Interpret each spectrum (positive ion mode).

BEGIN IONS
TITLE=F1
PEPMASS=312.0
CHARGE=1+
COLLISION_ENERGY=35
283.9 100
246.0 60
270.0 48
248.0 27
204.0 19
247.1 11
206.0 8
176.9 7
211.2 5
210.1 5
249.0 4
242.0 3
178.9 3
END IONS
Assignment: Reads as inorganic or metal-containing ion. This scan alone may not settle the call. (p = 0.78). Elutes at 3317 s.

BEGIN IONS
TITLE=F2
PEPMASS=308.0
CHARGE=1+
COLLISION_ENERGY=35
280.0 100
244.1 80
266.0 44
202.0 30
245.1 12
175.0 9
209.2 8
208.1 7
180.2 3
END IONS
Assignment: Reads as inorganic or metal-containing ion. This scan alone may not settle the call. (p = 0.78). Elutes at 3318 s.

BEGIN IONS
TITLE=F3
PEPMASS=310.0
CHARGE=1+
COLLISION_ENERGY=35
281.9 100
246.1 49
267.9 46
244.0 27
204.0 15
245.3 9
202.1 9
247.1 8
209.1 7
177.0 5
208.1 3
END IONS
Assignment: Reads as inorganic or metal-containing ion. This scan alone may not settle the call. (p = 0.78). Elutes at 3318 s.

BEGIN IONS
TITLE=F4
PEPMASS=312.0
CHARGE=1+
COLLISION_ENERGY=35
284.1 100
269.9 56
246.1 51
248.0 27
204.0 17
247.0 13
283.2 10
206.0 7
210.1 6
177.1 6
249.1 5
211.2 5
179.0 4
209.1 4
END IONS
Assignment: Reads as inorganic or metal-containing ion. This scan alone may not settle the call. (p = 0.78). Elutes at 3318 s.

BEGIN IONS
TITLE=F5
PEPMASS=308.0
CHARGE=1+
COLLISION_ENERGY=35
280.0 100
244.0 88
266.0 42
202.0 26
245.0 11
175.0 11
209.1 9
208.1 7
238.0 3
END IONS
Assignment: Reads as inorganic or metal-containing ion. This scan alone may not settle the call. (p = 0.78). Elutes at 3319 s.

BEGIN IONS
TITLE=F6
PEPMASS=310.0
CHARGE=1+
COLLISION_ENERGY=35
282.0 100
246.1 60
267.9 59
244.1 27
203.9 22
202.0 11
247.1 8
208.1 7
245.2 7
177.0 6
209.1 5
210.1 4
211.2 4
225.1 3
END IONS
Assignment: Reads as inorganic or metal-containing ion. This scan alone may not settle the call. (p = 0.78). Elutes at 3319 s.

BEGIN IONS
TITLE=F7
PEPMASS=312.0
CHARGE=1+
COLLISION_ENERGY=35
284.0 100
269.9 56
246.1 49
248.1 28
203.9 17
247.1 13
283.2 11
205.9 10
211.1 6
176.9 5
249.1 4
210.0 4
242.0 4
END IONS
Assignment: Reads as inorganic or metal-containing ion. (p = 0.80). Elutes at 3320 s.

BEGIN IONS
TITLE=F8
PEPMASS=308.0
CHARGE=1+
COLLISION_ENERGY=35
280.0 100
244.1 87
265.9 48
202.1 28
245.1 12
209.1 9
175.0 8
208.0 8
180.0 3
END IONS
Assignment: Reads as inorganic or metal-containing ion. This scan alone may not settle the call. (p = 0.78). Elutes at 3321 s.

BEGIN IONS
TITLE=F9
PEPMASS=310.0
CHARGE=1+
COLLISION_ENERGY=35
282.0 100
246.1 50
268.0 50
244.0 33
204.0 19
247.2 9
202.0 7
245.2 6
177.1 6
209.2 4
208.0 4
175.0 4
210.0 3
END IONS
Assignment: Reads as inorganic or metal-containing ion. This scan alone may not settle the call. (p = 0.78). Elutes at 3321 s.

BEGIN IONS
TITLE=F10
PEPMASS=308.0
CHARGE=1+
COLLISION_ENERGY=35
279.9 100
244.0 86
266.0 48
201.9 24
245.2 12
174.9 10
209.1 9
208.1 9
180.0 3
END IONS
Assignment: Reads as inorganic or metal-containing ion. This scan alone may not settle the call. (p = 0.78). Elutes at 3322 s.

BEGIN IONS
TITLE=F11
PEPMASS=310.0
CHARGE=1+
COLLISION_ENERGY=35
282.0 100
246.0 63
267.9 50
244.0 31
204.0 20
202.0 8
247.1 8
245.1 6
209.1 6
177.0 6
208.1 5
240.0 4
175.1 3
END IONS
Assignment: Reads as inorganic or metal-containing ion. This scan alone may not settle the call. (p = 0.78). Elutes at 3322 s.

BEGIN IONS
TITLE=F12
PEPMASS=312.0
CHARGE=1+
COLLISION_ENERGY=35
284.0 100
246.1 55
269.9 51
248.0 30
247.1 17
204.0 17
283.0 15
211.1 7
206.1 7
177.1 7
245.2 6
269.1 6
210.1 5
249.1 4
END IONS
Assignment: Reads as inorganic or metal-containing ion. This scan alone may not settle the call. (p = 0.78). Elutes at 3323 s.

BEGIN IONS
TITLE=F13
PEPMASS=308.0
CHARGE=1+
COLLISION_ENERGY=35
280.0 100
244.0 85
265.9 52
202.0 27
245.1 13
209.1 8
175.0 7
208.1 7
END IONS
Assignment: Reads as inorganic or metal-containing ion. This scan alone may not settle the call. (p = 0.78). Elutes at 3324 s.

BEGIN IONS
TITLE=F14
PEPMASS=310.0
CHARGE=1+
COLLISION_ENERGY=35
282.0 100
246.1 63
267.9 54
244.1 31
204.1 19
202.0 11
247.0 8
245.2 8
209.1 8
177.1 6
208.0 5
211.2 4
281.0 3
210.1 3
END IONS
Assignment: Reads as inorganic or metal-containing ion. This scan alone may not settle the call. (p = 0.78). Elutes at 3324 s.

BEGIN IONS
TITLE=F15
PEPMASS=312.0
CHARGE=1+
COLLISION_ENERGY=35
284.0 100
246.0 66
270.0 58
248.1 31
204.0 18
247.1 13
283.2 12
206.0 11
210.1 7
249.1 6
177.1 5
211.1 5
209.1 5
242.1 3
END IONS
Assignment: Reads as inorganic or metal-containing ion. This scan alone may not settle the call. (p = 0.78). Elutes at 3324 s.

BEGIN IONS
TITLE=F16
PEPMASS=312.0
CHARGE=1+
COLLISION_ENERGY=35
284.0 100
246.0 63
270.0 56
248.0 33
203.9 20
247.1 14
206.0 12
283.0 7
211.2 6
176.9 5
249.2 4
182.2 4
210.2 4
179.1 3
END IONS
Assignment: Reads as inorganic or metal-containing ion. This scan alone may not settle the call. (p = 0.78). Elutes at 3326 s.

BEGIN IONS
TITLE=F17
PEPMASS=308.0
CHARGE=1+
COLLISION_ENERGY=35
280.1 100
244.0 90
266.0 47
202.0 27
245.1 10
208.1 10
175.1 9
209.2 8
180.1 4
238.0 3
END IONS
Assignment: Reads as inorganic or metal-containing ion. This scan alone may not settle the call. (p = 0.78). Elutes at 3326 s.

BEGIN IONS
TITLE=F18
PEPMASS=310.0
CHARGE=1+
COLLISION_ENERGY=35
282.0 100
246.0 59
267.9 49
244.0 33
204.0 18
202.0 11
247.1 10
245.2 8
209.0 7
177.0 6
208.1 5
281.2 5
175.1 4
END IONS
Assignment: Reads as inorganic or metal-containing ion. This scan alone may not settle the call. (p = 0.78). Elutes at 3327 s.

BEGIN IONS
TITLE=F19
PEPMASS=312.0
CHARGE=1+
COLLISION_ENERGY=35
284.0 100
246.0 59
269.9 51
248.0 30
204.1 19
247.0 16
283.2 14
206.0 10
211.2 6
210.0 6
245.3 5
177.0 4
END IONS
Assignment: Reads as inorganic or metal-containing ion. This scan alone may not settle the call. (p = 0.78). Elutes at 3327 s.

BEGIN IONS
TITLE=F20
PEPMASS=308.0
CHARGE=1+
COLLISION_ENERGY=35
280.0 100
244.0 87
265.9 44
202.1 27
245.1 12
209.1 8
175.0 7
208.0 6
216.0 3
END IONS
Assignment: Reads as inorganic or metal-containing ion. This scan alone may not settle the call. (p = 0.78). Elutes at 3328 s.

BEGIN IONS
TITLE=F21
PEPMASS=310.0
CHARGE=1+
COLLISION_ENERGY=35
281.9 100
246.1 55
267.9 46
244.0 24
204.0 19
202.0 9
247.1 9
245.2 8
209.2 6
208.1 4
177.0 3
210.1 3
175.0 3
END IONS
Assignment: Reads as inorganic or metal-containing ion. This scan alone may not settle the call. (p = 0.78). Elutes at 3328 s.

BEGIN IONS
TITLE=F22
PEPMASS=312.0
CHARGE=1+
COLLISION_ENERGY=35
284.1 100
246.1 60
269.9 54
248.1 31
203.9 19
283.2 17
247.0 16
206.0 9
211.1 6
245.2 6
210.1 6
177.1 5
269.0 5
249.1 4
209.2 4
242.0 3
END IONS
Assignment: Reads as inorganic or metal-containing ion. This scan alone may not settle the call. (p = 0.78). Elutes at 3328 s.

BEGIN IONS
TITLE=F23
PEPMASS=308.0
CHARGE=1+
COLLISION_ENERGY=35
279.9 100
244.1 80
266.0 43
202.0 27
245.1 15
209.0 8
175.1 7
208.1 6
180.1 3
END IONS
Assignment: Reads as inorganic or metal-containing ion. This scan alone may not settle the call. (p = 0.78). Elutes at 3329 s.

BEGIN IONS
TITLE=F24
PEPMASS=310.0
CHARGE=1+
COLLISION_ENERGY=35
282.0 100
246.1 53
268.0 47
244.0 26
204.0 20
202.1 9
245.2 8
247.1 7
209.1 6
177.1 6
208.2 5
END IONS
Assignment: Reads as inorganic or metal-containing ion. This scan alone may not settle the call. (p = 0.78). Elutes at 3329 s.

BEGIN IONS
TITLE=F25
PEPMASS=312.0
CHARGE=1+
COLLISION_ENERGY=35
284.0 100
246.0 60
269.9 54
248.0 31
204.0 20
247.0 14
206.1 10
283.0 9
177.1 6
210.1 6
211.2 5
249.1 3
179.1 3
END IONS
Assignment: Reads as inorganic or metal-containing ion. This scan alone may not settle the call. (p = 0.78). Elutes at 3330 s.

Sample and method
Listed for the study as a whole: Allium tuberosum, Allium fistulosum x Allium tuberosum, Allium fistulosum, blank sample
MS platform: LTQ-FT (Thermo Fisher Scientific)
Sample: cultivar: Kinumidori; tissue: leaf; organism: Allium tuberosum
Dataset: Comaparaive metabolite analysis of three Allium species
